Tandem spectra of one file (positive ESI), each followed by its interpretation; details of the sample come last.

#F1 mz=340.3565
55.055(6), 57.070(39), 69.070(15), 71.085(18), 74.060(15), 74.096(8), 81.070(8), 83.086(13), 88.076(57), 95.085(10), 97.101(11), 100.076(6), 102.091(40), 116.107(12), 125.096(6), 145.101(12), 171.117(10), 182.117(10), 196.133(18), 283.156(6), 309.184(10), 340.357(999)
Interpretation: [M+H]+ of C22H45NO; a weak lead is Docosanamide, CCCCCCCCCCCCCCCCCCCCCC(N)=O or something close to it. (p = 0.51). Retention time: 9.8 min.
Annotated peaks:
55.055 C4H7+
57.070 C4H9+
69.070 C5H9+
71.085 C5H11+
74.060 C3H8NO+
74.096 C4H12N+
81.070 C6H9+
83.086 C6H11+
88.076 C4H10NO+
95.085 C7H11+
97.101 C7H13+
100.076 C5H10NO+
102.091 C5H12NO+
116.107 C6H14NO+
125.096 C8H13O+
340.357 precursor
Possible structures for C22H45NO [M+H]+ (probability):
0.39 Docosanamide, CCCCCCCCCCCCCCCCCCCCCC(N)=O
0.61 none of these

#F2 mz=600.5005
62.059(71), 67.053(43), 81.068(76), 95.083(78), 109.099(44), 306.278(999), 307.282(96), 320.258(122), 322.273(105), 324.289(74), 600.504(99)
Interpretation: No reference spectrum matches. Ranked ion formulas (unconfirmed): C35H70NO4S+ 0.10. Retention time: 9.7 min.

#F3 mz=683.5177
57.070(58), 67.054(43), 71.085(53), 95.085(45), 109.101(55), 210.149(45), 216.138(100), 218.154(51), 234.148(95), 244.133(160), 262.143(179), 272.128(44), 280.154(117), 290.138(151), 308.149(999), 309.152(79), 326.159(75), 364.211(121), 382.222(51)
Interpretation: Tentative composition C38H71N2O8+. (p = 0.58). Retention time: 9.7 min.
Annotated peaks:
57.070 C4H9+
67.054 C5H7+
71.085 C5H11+
95.085 C7H11+
109.101 C8H13+
210.149 C12H20NO2+
216.138 C14H18NO+
218.154 C14H20NO+
234.148 C14H20NO2+
244.133 C15H18NO2+
262.143 C15H20NO3+
272.128 C16H18NO3+
280.154 C15H22NO4+
290.138 C16H20NO4+
308.149 C16H22NO5+
326.159 C16H24NO6+
364.211 C20H30NO5+
382.222 C20H32NO6+

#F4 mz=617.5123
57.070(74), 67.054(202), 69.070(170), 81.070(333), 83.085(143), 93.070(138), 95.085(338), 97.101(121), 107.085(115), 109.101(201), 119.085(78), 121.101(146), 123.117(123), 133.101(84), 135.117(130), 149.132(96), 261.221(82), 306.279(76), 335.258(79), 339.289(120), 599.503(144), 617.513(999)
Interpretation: Tentative composition C39H69O5+. (p = 0.70). Retention time: 9.8 min.
Annotated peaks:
57.070 C4H9+
67.054 C5H7+
69.070 C5H9+
81.070 C6H9+
83.085 C6H11+
93.070 C7H9+
95.085 C7H11+
97.101 C7H13+
107.085 C8H11+
109.101 C8H13+
119.085 C9H11+
123.117 C9H15+
133.101 C10H13+
135.117 C10H15+
149.132 C11H17+
261.221 C18H29O+
335.258 C21H35O3+
339.289 C21H39O3+
599.503 C39H67O4+ loss of H2O
617.513 precursor

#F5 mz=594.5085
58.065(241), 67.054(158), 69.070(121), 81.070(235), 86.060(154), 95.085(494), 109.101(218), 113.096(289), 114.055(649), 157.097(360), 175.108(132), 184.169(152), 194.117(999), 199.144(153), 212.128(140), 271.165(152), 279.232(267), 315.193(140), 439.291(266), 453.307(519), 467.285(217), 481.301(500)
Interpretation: Tentative composition C36H68NO5+. A better scan would help confirm this. (p = 0.86). Retention time: 9.7 min.
Annotated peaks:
67.054 C5H7+
69.070 C5H9+
81.070 C6H9+
95.085 C7H11+
109.101 C8H13+
113.096 C7H13O+
184.169 C11H22NO+
194.117 C11H16NO2+
212.128 C11H18NO3+
279.232 C18H31O2+

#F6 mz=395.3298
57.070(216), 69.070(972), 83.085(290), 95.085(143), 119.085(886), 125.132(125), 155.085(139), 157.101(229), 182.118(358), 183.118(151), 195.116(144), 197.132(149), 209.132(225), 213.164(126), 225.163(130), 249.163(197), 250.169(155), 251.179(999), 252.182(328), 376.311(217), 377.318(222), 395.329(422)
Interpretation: The ion is C28H43O+. Class: Steroids and steroid derivatives. A better scan would help confirm this. (p = 0.91). Retention time: 9.8 min.
Annotated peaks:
57.070 C4H9+
69.070 C5H9+
83.085 C6H11+
95.085 C7H11+
119.085 C9H11+
125.132 C9H17+
155.085 C12H11+
157.101 C12H13+
195.116 C15H15+
197.132 C15H17+
209.132 C16H17+
213.164 C16H21+
225.163 C17H21+
251.179 C19H23+
376.311 C28H40+•
395.329 precursor
Possible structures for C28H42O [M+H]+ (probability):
0.26 CC(C)C(C)C=CC(C)C1CCC2C3C=CC4=CC(=O)CCC4(C)C3CCC12C
0.08 CC(C)C(C)C=CC(C)C1CCC2C1CCC1C3(C)CCC(=O)C=C3C=CC21C
0.66 none of these

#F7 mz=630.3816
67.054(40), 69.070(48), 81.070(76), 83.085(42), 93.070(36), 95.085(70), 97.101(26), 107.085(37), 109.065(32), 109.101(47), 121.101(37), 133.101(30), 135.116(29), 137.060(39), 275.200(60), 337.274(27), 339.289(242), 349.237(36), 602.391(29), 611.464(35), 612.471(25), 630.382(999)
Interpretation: Likely formula C31H53N5O7 ([M+Na]+, ion C31H53N5NaO7+). Class: Peptidomimetics. This ion alone may not settle the call. (p = 0.88). Retention time: 9.8 min.
Annotated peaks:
67.054 C5H7+
69.070 C5H9+
81.070 C6H9+
83.085 C6H11+
93.070 C7H9+
95.085 C7H11+
97.101 C7H13+
107.085 C8H11+
109.065 C7H9O+
109.101 C8H13+
133.101 C10H13+
135.116 C10H15+
137.060 C8H9O2+
275.200 C18H27O2+
337.274 C21H37O3+
339.289 C21H39O3+
630.382 precursor

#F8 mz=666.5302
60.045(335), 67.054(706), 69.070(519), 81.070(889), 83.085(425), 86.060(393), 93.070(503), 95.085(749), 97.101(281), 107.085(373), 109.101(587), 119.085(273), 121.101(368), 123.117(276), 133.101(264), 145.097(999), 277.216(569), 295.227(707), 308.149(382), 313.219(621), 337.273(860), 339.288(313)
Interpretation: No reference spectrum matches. No confident formula. Small ions: 145.097 C6H13N2O2+, 133.101 C10H13+, 123.117 C9H15+, 119.085 C9H11+, 109.101 C8H13+, 107.085 C8H11+, 97.101 C7H13+, 95.085 C7H11+, 93.070 C7H9+, 86.060 C4H8NO+, 83.085 C6H11+, 81.070 C6H9+, 69.070 C5H9+, 67.054 C5H7+, 60.045 C2H6NO+. Retention time: 9.7 min.

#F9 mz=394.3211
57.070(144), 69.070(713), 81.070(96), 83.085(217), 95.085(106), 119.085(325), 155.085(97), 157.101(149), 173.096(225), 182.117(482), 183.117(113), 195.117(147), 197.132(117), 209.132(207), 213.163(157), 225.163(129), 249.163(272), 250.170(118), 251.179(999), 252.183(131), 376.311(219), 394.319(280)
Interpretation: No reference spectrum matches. No confident formula. Neutral losses: H2O to 376.311. Small ions: 157.101 C12H13+, 155.085 C12H11+, 119.085 C9H11+, 95.085 C7H11+, 83.085 C6H11+, 81.070 C6H9+, 69.070 C5H9+, 57.070 C4H9+. Retention time: 9.8 min.

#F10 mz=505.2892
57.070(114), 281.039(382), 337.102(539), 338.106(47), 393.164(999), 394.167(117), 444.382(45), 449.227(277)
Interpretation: Tentative composition C29H46O3PS+. (p = 0.73). Retention time: 9.7 min.
Annotated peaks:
57.070 C4H9+
281.039 C13H14O3PS+
337.102 C17H22O3PS+
393.164 C21H30O3PS+
449.227 C25H38O3PS+ loss of C4H8
Possible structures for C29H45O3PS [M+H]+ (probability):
0.16 CSP(=O)(Oc1ccc(C(C)(C)C)cc1C(C)(C)C)Oc1ccc(C(C)(C)C)cc1C(C)(C)C (in silico)
0.84 none of these

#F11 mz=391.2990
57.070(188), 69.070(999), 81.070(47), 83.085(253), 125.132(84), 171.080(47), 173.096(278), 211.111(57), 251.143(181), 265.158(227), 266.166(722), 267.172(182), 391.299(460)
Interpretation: Tentative composition C28H39O+. This ion alone may not settle the call. (p = 0.54). Retention time: 9.6 min.
Annotated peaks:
57.070 C4H9+
69.070 C5H9+
81.070 C6H9+
83.085 C6H11+
125.132 C9H17+
171.080 C12H11O+
173.096 C12H13O+
211.111 C15H15O+
251.143 C18H19O+
265.158 C19H21O+
266.166 C19H22O+•
391.299 precursor

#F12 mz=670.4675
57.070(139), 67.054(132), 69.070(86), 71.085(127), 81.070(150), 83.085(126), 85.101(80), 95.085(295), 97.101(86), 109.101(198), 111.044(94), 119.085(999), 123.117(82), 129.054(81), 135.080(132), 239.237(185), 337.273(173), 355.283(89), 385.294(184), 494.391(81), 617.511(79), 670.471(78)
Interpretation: Likely formula C40H60O7 ([M+NH4]+, ion C40H64NO7+). A better scan would help confirm this. (p = 0.73). Retention time: 9.8 min.
Annotated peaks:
57.070 C4H9+
67.054 C5H7+
69.070 C5H9+
71.085 C5H11+
81.070 C6H9+
83.085 C6H11+
85.101 C6H13+
95.085 C7H11+
97.101 C7H13+
109.101 C8H13+
111.044 C6H7O2+
119.085 C9H11+
123.117 C9H15+
129.054 C6H9O3+
135.080 C9H11O+
239.237 C16H31O+
337.273 C21H37O3+
355.283 C21H39O4+
385.294 C22H41O5+
670.471 precursor

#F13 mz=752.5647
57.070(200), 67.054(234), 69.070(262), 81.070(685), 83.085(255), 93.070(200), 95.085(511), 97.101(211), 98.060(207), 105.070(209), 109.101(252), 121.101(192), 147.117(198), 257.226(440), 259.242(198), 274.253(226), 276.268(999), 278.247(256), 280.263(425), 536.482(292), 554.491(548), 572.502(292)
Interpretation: A weak lead: HexCer 37:4;O3, C43H77NO9, [M+H]+. (p = 0.51). Retention time: 9.7 min.
Annotated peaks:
57.070 C4H9+
67.054 C5H7+
69.070 C5H9+
81.070 C6H9+
83.085 C6H11+
93.070 C7H9+
95.085 C7H11+
97.101 C7H13+
98.060 C5H8NO+
105.070 C8H9+
109.101 C8H13+
147.117 C11H15+
257.226 C19H29+
259.242 C19H31+
274.253 C19H32N+
276.268 C19H34N+
278.247 C18H32NO+
280.263 C18H34NO+
554.491 C37H64NO2+
572.502 C37H66NO3+

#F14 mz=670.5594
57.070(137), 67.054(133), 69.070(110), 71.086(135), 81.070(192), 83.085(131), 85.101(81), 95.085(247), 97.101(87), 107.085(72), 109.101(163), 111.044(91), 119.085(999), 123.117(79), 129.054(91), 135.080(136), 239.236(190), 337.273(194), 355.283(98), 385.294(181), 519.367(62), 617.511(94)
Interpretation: Likely formula C39H72O7 ([M+NH4]+, ion C39H76NO7+). (p = 0.96). Retention time: 9.8 min.
Annotated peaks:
57.070 C4H9+
67.054 C5H7+
69.070 C5H9+
71.086 C5H11+
81.070 C6H9+
83.085 C6H11+
85.101 C6H13+
95.085 C7H11+
97.101 C7H13+
107.085 C8H11+
109.101 C8H13+
111.044 C6H7O2+
119.085 C9H11+
123.117 C9H15+
129.054 C6H9O3+
135.080 C9H11O+
239.236 C16H31O+
337.273 C21H37O3+
355.283 C21H39O4+
385.294 C22H41O5+
617.511 C39H69O5+ loss of 2 H2O + NH3

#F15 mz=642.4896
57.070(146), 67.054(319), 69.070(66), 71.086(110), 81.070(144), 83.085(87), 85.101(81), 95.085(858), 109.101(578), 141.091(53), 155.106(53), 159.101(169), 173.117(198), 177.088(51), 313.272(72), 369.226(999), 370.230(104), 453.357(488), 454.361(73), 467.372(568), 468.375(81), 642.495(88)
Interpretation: Likely formula C36H64O8 ([M+NH4]+, ion C36H68NO8+). Class: Glycerolipids. (p = 0.82). Retention time: 9.7 min.
Annotated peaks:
57.070 C4H9+
67.054 C5H7+
69.070 C5H9+
71.086 C5H11+
81.070 C6H9+
83.085 C6H11+
85.101 C6H13+
95.085 C7H11+
109.101 C8H13+
141.091 C8H13O2+
155.106 C9H15O2+
159.101 C8H15O3+
173.117 C9H17O3+
313.272 C19H37O3+
369.226 C20H33O6+
453.357 C27H49O5+
467.372 C28H51O5+
642.495 precursor

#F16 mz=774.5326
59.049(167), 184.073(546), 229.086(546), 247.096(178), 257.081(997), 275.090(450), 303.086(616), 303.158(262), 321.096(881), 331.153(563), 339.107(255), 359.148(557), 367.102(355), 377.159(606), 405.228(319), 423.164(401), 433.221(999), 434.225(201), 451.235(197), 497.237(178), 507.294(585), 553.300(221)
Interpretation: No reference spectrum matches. No confident formula. Small ions: 59.049 C3H7O+. Retention time: 9.6 min.

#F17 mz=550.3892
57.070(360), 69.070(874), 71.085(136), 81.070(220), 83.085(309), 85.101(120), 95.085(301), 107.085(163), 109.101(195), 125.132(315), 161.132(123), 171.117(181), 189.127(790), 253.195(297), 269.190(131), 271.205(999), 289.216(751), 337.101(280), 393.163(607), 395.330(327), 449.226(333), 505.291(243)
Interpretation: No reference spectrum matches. Ranked ion formulas (unconfirmed): C35H52NO4+ 0.13. Small ions: 171.117 C13H15+, 161.132 C12H17+, 125.132 C9H17+, 109.101 C8H13+, 107.085 C8H11+, 95.085 C7H11+, 85.101 C6H13+, 83.085 C6H11+, 81.070 C6H9+, 71.085 C5H11+, 69.070 C5H9+, 57.070 C4H9+. Retention time: 9.7 min.

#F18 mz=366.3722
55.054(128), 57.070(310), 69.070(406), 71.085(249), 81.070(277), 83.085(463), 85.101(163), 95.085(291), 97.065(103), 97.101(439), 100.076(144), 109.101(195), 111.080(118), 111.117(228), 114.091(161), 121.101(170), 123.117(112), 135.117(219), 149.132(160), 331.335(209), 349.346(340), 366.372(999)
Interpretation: Likely formula C24H47NO ([M+H]+, ion C24H48NO+). Class: Fatty Acyls. (p = 0.95). Retention time: 9.8 min.
Annotated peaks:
55.054 C4H7+
57.070 C4H9+
69.070 C5H9+
71.085 C5H11+
81.070 C6H9+
83.085 C6H11+
85.101 C6H13+
95.085 C7H11+
97.065 C6H9O+
97.101 C7H13+
100.076 C5H10NO+
109.101 C8H13+
111.080 C7H11O+
111.117 C8H15+
114.091 C6H12NO+
123.117 C9H15+
135.117 C10H15+
149.132 C11H17+
331.335 C24H43+ loss of H2O + NH3
349.346 C24H45O+ loss of NH3
366.372 precursor

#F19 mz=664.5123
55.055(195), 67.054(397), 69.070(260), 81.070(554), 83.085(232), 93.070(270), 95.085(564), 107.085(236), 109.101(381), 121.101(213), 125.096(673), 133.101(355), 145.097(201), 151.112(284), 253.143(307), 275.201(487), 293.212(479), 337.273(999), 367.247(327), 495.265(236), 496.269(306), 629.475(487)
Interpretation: Tentative composition C39H70NO7+. Retention time: 9.7 min.
Annotated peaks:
55.055 C4H7+
67.054 C5H7+
69.070 C5H9+
81.070 C6H9+
83.085 C6H11+
93.070 C7H9+
95.085 C7H11+
107.085 C8H11+
109.101 C8H13+
125.096 C8H13O+
133.101 C10H13+
151.112 C10H15O+
253.143 C14H21O4+
275.201 C18H27O2+
293.212 C18H29O3+
337.273 C21H37O3+
367.247 C21H35O5+
629.475 C39H65O6+ loss of H2O + NH3

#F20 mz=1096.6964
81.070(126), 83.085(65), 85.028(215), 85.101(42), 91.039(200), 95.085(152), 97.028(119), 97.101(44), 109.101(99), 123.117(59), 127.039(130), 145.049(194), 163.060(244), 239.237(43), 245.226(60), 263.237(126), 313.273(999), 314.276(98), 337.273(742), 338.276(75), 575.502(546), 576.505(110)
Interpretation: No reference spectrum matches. No confident formula. Small ions: 163.060 C6H11O5+, 145.049 C6H9O4+, 127.039 C6H7O3+, 123.117 C9H15+, 109.101 C8H13+, 97.028 C5H5O2+, 95.085 C7H11+, 91.039 C3H7O3+, 85.028 C4H5O2+, 83.085 C6H11+, 81.070 C6H9+. Commonly read as 163.060 (hexose oxonium), though other structures fit. Retention time: 9.7 min.

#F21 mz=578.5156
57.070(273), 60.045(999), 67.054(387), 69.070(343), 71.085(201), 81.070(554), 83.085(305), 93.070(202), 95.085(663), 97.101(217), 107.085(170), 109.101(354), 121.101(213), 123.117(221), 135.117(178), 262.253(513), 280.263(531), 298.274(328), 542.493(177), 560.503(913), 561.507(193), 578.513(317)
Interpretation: Likely formula C36H67NO4 ([M+H]+, ion C36H68NO4+). (p = 0.78). Retention time: 9.8 min.
Annotated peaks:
57.070 C4H9+
60.045 C2H6NO+
67.054 C5H7+
69.070 C5H9+
71.085 C5H11+
81.070 C6H9+
83.085 C6H11+
93.070 C7H9+
95.085 C7H11+
97.101 C7H13+
107.085 C8H11+
109.101 C8H13+
123.117 C9H15+
135.117 C10H15+
262.253 C18H32N+
280.263 C18H34NO+
298.274 C18H36NO2+
542.493 C36H64NO2+ loss of 2 H2O
560.503 C36H66NO3+ loss of H2O
578.513 precursor

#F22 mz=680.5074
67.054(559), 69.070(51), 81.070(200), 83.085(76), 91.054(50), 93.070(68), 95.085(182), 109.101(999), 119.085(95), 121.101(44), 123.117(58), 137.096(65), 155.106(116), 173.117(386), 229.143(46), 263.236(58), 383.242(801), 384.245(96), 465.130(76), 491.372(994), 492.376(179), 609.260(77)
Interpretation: Tentative composition C39H70NO8+. Retention time: 9.6 min.
Annotated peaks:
67.054 C5H7+
69.070 C5H9+
81.070 C6H9+
83.085 C6H11+
91.054 C7H7+
93.070 C7H9+
95.085 C7H11+
109.101 C8H13+
119.085 C9H11+
123.117 C9H15+
137.096 C9H13O+
155.106 C9H15O2+
173.117 C9H17O3+
229.143 C12H21O4+
263.236 C18H31O+
383.242 C21H35O6+
491.372 C30H51O5+

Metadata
Sample origin: Alternaria
MS platform: Q Exactive
Study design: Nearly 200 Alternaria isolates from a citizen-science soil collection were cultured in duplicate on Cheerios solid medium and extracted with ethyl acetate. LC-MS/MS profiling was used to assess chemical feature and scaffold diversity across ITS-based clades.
Time: 3 weeks
Method: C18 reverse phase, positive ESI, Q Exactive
Material: fungal culture extract
Extract: ethyl acetate
Dataset: Chemical and Genetic Fungal Diversity
Accession: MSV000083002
